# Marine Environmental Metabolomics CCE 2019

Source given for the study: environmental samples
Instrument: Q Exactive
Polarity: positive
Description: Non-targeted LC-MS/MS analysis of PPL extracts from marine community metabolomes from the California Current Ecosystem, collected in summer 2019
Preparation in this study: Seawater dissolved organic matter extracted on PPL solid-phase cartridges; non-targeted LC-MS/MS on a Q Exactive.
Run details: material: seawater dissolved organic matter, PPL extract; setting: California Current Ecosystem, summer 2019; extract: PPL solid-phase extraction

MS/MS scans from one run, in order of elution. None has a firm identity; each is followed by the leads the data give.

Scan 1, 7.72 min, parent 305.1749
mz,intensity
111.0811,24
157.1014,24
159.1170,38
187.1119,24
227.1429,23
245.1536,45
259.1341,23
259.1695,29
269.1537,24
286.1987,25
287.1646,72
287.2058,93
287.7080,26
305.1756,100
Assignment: The ion is C18H25O4+.
Peak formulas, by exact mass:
  305.1756 precursor
  287.1646 C18H23O3+ (H2O lost)
  269.1537 C18H21O2+ (2 H2O lost)
  259.1695 C17H23O2+ (CH2O2 lost)
  259.1341 C16H19O3+ (C2H6O lost)
  245.1536 C16H21O2+ (C2H4O2 lost)
  227.1429 C16H19O+ (C2H6O3 lost)
  187.1119 C13H15O+ (C5H10O3 lost)
  159.1170 C12H15+ (C6H10O4 lost)
  157.1014 C12H13+ (C6H12O4 lost)
  111.0811 C7H11O+ (C11H14O3 lost)

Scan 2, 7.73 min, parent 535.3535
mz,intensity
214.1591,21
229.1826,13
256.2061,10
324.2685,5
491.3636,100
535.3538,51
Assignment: Best ion formula, uncertain: C33H47N2O4+.
Peak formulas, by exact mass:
  535.3538 precursor
  491.3636 C32H47N2O2+ (CO2 lost)
  324.2685 C23H34N+
  256.2061 C18H26N+
  229.1826 C16H23N+•
  214.1591 C15H20N+

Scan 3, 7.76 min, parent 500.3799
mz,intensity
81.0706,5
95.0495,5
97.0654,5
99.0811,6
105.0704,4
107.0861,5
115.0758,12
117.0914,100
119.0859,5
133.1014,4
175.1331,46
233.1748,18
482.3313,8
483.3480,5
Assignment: [M+NH4]+ of C24H50O9, probably PPG (8), CC(O)COC(C)COC(C)COC(C)COC(C)COC(C)COC(C)COC(C)CO. Likely class: Organooxygen compounds.
Structure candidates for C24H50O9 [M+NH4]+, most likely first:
  PPG (8), CC(O)COC(C)COC(C)COC(C)COC(C)COC(C)COC(C)COC(C)CO (0.73)
  OCCCOCCCOCCCOCCCOCCCOCCCOCCCOCCCO (0.05)
  CC(O)COC(C)COC(C)COC(C)COCC(C)OCC(C)OCC(C)OCC(C)O (0.04)
  none of these (0.18)
Peak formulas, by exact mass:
  233.1748 C12H25O4+
  175.1331 C9H19O3+
  119.0859 C9H11+
  117.0914 C6H13O2+
  115.0758 C6H11O2+
  107.0861 C8H11+
  105.0704 C8H9+
  99.0811 C6H11O+
  97.0654 C6H9O+
  95.0495 C6H7O+
  81.0706 C6H9+

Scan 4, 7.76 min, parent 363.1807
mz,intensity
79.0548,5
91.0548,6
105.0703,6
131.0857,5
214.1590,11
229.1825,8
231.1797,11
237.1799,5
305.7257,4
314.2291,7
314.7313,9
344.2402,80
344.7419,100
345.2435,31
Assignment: C20H27O6+; most likely C20H26O6 as [M+H]+. No structure assigned. Much of the strong signal is not assigned to this ion.

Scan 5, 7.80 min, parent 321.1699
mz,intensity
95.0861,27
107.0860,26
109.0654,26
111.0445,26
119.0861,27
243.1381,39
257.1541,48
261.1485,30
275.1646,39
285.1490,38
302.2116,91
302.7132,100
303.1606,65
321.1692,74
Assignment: C18H25O5+; most likely C18H24O5 as [M+H]+. No structure assigned.
Peak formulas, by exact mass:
  321.1692 precursor
  303.1606 C18H23O4+ (H2O lost)
  285.1490 C18H21O3+ (2 H2O lost)
  275.1646 C17H23O3+ (CH2O2 lost)
  261.1485 C16H21O3+ (C2H4O2 lost)
  257.1541 C17H21O2+ (CH2O2 + H2O lost)
  243.1381 C16H19O2+ (C2H6O3 lost)
  119.0861 C9H11+
  111.0445 C6H7O2+
  109.0654 C7H9O+
  107.0860 C8H11+
  95.0861 C7H11+

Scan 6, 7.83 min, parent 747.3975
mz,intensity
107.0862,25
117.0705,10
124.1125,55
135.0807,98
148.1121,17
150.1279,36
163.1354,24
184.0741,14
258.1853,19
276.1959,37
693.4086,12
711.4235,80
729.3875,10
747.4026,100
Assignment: Neutral losses: HCl to 711.4235. Low-mass fragments fit 150.1279 C10H16N+, 148.1121 C10H14N+, 135.0807 C9H11O+, 124.1125 C8H14N+, 117.0705 C9H9+, 107.0862 C8H11+. Formula: undetermined. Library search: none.

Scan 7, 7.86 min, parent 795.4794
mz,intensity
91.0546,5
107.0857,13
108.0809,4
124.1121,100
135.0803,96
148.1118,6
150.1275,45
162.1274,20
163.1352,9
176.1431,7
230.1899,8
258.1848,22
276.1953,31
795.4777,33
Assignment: Low-mass fragments fit 124.1121 C8H14N+, 107.0857 C8H11+, 91.0546 C7H7+. Formula: undetermined. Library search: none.

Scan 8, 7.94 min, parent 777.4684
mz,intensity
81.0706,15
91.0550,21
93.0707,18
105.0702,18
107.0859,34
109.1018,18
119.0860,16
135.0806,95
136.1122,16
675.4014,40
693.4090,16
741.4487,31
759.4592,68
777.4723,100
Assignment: Neutral losses: H2O to 759.4592, 2 H2O to 741.4487. Low-mass fragments fit 136.1122 C9H14N+, 135.0806 C9H11O+, 119.0860 C9H11+, 109.1018 C8H13+, 107.0859 C8H11+, 105.0702 C8H9+, 91.0550 C7H7+, 81.0706 C6H9+. Formula: undetermined. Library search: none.

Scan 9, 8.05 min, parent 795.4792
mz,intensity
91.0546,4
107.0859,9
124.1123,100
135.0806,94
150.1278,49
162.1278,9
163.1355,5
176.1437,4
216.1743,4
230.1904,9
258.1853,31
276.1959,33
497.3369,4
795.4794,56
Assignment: Low-mass fragments fit 162.1278 C11H16N+, 150.1278 C10H16N+, 135.0806 C9H11O+, 124.1123 C8H14N+, 107.0859 C8H11+. Formula: undetermined. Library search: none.

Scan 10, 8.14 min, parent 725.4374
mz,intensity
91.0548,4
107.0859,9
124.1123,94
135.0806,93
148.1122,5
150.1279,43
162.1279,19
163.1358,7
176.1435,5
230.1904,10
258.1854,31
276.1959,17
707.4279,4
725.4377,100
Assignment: Ranked ion formulas (unconfirmed): C41H61N2O9+ (score 0.55, explains 100%). Top candidate: [M+H]+ of C41H60N2O9. Assuming C41H61N2O9+: assigned ions: 707.4279 C41H59N2O8+, 276.1959 C17H26NO2+, 258.1854 C17H24NO+, 230.1904 C16H24N+, 176.1435 C12H18N+, 162.1279 C11H16N+, 150.1279 C10H16N+, 148.1122 C10H14N+, 135.0806 C9H11O+, 124.1123 C8H14N+, 107.0859 C8H11+, 91.0548 C7H7+. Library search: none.

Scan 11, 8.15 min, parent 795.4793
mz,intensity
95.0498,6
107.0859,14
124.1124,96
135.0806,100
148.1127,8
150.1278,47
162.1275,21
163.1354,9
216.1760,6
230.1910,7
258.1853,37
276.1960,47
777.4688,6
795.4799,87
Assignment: Low-mass fragments fit 150.1278 C10H16N+, 148.1127 C10H14N+, 135.0806 C9H11O+, 124.1124 C8H14N+, 107.0859 C8H11+, 95.0498 C6H7O+. Formula: undetermined. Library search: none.

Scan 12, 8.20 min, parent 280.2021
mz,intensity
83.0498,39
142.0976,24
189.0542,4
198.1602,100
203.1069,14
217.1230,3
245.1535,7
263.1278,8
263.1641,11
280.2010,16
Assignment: C15H26N3O2+; most likely C15H25N3O2 as [M+H]+. No structure assigned.
Peak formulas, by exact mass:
  280.2010 precursor
  198.1602 C10H20N3O+ (C5H6O lost)
  142.0976 C6H12N3O+ (C9H14O lost)
  83.0498 C5H7O+ (C10H19N3O lost)

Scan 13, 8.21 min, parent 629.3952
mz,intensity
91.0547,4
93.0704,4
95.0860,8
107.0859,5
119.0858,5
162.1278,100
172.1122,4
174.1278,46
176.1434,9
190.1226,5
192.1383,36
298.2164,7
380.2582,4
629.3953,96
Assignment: Low-mass fragments fit 174.1278 C12H16N+, 162.1278 C11H16N+, 107.0859 C8H11+, 95.0860 C7H11+. Ranked ion formulas (unconfirmed): C39H53N2O5+ (score 0.43, explains 100%). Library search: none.

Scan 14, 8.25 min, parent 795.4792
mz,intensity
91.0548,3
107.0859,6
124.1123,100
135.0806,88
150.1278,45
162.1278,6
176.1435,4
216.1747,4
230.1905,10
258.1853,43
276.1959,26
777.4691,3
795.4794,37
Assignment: Low-mass fragments fit 162.1278 C11H16N+, 150.1278 C10H16N+, 135.0806 C9H11O+, 124.1123 C8H14N+, 107.0859 C8H11+. Formula: undetermined. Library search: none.

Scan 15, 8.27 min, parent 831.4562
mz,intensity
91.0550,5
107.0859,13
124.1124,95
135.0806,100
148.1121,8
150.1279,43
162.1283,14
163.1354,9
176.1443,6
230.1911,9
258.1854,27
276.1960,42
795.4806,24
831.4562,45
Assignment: Neutral losses: HCl to 795.4806. Low-mass fragments fit 162.1283 C11H16N+, 150.1279 C10H16N+, 148.1121 C10H14N+, 135.0806 C9H11O+, 124.1124 C8H14N+, 107.0859 C8H11+, 91.0550 C7H7+. Formula: undetermined. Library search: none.

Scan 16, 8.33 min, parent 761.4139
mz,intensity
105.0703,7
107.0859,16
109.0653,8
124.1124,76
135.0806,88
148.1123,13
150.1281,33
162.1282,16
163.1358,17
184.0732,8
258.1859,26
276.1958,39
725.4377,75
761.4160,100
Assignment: Neutral losses: HCl to 725.4377. Low-mass fragments fit 162.1282 C11H16N+, 150.1281 C10H16N+, 148.1123 C10H14N+, 135.0806 C9H11O+, 124.1124 C8H14N+, 109.0653 C7H9O+, 107.0859 C8H11+, 105.0703 C8H9+. Formula: undetermined. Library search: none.

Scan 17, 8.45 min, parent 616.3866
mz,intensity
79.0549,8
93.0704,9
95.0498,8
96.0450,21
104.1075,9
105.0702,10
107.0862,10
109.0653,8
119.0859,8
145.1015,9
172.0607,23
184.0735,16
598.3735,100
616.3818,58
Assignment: Ranked ion formulas (unconfirmed): C35H54NO8+ (score 0.62, explains 96%). Top candidate: [M+H]+ of C35H53NO8. Assuming C35H54NO8+: main product ions: 598.3735 C35H52NO7+, 172.0607 C7H10NO4+, 119.0859 C9H11+, 109.0653 C7H9O+, 107.0862 C8H11+, 105.0702 C8H9+, 104.1075 C5H14NO+, 96.0450 C5H6NO+, 95.0498 C6H7O+, 93.0704 C7H9+, 79.0549 C6H7+. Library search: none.

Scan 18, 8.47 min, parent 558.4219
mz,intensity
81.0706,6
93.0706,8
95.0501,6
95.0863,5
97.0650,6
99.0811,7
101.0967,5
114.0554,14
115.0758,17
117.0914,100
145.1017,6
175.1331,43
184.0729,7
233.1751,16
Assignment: Likely PPG (9), CC(O)COC(C)COC(C)COC(C)COC(C)COC(C)COC(C)COC(C)COC(C)CO or a close isomer (C27H56O10, [M+NH4]+). Likely class: Organooxygen compounds.
Structure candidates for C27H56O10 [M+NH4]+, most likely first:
  PPG (9), CC(O)COC(C)COC(C)COC(C)COC(C)COC(C)COC(C)COC(C)COC(C)CO (0.34)
  none of these (0.66)
Peak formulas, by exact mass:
  233.1751 C12H25O4+
  175.1331 C9H19O3+
  117.0914 C6H13O2+
  115.0758 C6H11O2+
  101.0967 C6H13O+
  99.0811 C6H11O+
  97.0650 C6H9O+
  95.0863 C7H11+
  95.0501 C6H7O+
  93.0706 C7H9+
  81.0706 C6H9+

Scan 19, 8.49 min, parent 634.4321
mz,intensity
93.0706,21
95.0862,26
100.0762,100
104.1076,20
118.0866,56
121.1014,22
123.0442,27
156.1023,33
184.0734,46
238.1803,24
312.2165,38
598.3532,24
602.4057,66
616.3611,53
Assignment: Ranked ion formulas (unconfirmed): C36H60NO8+ (score 0.72, explains 83%). Assuming C36H60NO8+: assigned ions: 602.4057 C35H56NO7+, 238.1803 C14H24NO2+, 156.1023 C8H14NO2+, 123.0442 C7H7O2+, 121.1014 C9H13+, 118.0866 C5H12NO2+, 104.1076 C5H14NO+, 100.0762 C5H10NO+, 95.0862 C7H11+, 93.0706 C7H9+. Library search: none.

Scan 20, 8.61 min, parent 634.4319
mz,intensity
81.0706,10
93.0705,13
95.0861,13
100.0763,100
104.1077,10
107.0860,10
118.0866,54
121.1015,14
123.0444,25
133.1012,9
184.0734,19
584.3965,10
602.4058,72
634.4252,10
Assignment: C36H60NO8+; most likely C36H59NO8 as [M+H]+. No structure assigned.
Peak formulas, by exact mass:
  602.4058 C35H56NO7+ (CH4O lost)
  584.3965 C35H54NO6+ (CH6O2 lost)
  184.0734 C9H12O4+•
  123.0444 C7H7O2+
  121.1015 C9H13+
  118.0866 C5H12NO2+
  107.0860 C8H11+
  104.1077 C5H14NO+
  100.0763 C5H10NO+
  95.0861 C7H11+
  93.0705 C7H9+
  81.0706 C6H9+

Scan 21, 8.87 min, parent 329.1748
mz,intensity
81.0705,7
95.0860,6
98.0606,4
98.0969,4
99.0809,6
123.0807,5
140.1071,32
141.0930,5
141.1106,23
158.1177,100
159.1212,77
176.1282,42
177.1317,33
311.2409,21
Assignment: The ion is C20H25O4+. A better scan would help confirm this. Much of the strong signal is not assigned to this ion.

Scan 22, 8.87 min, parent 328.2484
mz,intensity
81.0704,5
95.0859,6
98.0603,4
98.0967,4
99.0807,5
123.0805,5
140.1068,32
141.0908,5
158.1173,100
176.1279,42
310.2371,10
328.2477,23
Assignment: Likely CC(C)CC1NC(=O)CCCCCCCC(C)OC(=O)CC1O or a close isomer (C18H33NO4, [M+H]+).
Structure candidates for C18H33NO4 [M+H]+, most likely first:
  CC(C)CC1NC(=O)CCCCCCCC(C)OC(=O)CC1O (0.32)
  none of these (0.68)
Peak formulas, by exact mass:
  328.2477 precursor
  176.1279 C8H18NO3+ (C10H16O lost)
  158.1173 C8H16NO2+ (C10H18O2 lost)
  141.0908 C8H13O2+ (C10H21NO2 lost)
  140.1068 C8H14NO+ (C10H20O3 lost)
  123.0805 C8H11O+
  99.0807 C6H11O+
  95.0859 C7H11+
  81.0704 C6H9+

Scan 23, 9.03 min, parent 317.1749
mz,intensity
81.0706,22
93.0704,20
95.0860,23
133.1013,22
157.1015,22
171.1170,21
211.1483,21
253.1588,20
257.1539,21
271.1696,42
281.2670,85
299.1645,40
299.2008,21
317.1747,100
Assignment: The ion is C19H25O4+.
Peak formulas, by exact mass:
  317.1747 precursor
  299.1645 C19H23O3+ (H2O lost)
  271.1696 C18H23O2+ (CH2O2 lost)
  257.1539 C17H21O2+ (C2H4O2 lost)
  253.1588 C18H21O+ (CH2O2 + H2O lost)
  211.1483 C16H19+ (C3H6O4 lost)
  171.1170 C13H15+ (C6H10O4 lost)
  157.1015 C12H13+ (C7H12O4 lost)
  95.0860 C7H11+
  93.0704 C7H9+
  81.0706 C6H9+

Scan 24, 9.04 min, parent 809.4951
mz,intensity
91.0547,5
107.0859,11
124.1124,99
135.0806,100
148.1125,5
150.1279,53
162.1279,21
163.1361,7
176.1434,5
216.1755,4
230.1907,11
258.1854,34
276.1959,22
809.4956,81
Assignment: Low-mass fragments fit 162.1279 C11H16N+, 150.1279 C10H16N+, 135.0806 C9H11O+, 124.1124 C8H14N+, 107.0859 C8H11+, 91.0547 C7H7+. Formula: undetermined. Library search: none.

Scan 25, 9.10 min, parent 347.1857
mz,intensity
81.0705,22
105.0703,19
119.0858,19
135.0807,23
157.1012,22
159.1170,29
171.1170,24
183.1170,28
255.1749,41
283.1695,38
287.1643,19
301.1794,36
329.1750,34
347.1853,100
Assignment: C20H27O5+; most likely C20H26O5 as [M+H]+. No structure assigned.
Peak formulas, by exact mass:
  347.1853 precursor
  329.1750 C20H25O4+ (H2O lost)
  287.1643 C18H23O3+ (C2H4O2 lost)
  283.1695 C19H23O2+ (CH2O2 + H2O lost)
  255.1749 C18H23O+ (C2H4O4 lost)
  183.1170 C14H15+ (C6H12O5 lost)
  171.1170 C13H15+ (C7H12O5 lost)
  159.1170 C12H15+ (C8H12O5 lost)
  157.1012 C12H13+ (C8H14O5 lost)
  135.0807 C9H11O+
  119.0858 C9H11+
  105.0703 C8H9+
  81.0705 C6H9+

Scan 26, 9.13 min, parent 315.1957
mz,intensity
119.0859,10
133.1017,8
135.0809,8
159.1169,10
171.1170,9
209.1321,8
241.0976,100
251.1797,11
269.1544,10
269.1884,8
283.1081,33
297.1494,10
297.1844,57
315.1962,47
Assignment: The ion is C20H27O3+.

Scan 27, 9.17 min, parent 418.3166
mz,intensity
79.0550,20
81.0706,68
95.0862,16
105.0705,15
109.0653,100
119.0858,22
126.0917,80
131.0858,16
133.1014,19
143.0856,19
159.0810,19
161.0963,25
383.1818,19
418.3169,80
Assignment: Ranked ion formulas (unconfirmed): C22H44NO6+ (score 0.71, explains 79%). Assuming C22H44NO6+: assigned ions: 161.0963 C11H13O+, 159.0810 C11H11O+, 143.0856 C11H11+, 131.0858 C10H11+, 119.0858 C9H11+, 109.0653 C7H9O+, 105.0705 C8H9+, 95.0862 C7H11+, 81.0706 C6H9+, 79.0550 C6H7+. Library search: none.

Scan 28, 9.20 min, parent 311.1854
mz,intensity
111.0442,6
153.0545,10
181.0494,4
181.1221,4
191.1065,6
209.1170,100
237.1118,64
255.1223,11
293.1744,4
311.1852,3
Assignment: Best ion formula, uncertain: C17H27O5+.
Peak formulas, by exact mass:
  311.1852 precursor
  237.1118 C13H17O4+ (C4H10O lost)
  209.1170 C12H17O3+ (C5H10O2 lost)
  191.1065 C12H15O2+ (C5H12O3 lost)
  181.0494 C9H9O4+ (C8H18O lost)
  153.0545 C8H9O3+ (C9H18O2 lost)
  111.0442 C6H7O2+

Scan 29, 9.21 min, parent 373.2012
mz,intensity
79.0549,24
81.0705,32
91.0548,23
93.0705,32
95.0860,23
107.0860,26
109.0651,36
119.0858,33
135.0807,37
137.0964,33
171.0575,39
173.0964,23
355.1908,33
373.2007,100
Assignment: Best ion formula, uncertain: C22H29O5+.
Peak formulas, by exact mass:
  373.2007 precursor
  355.1908 C22H27O4+ (H2O lost)
  173.0964 C12H13O+
  137.0964 C9H13O+
  135.0807 C9H11O+
  119.0858 C9H11+
  109.0651 C7H9O+
  107.0860 C8H11+
  95.0860 C7H11+
  93.0705 C7H9+
  91.0548 C7H7+
  81.0705 C6H9+
  79.0549 C6H7+
